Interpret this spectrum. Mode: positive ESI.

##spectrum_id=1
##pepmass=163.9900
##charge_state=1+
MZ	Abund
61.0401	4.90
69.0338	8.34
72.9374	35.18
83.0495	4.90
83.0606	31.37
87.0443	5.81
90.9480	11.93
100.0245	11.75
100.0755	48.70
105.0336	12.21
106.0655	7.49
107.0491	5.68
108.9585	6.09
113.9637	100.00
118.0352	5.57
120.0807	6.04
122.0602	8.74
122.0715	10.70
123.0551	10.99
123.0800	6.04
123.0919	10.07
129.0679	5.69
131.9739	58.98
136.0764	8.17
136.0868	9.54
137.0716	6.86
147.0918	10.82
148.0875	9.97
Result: Probably not a sample metabolite as such: iron adduct ion, FeC5H6N3+. Confidence 0.77. It comes off at 146 s.

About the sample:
Mass spectrometer: Q Exactive
Run type: blank
Method: C18 RP-UHPLC positive mode, Q Exactive
Study: SEED Grants - - Urine
Keywords: GNPS, Urine, SEED Grants, Metabolomics
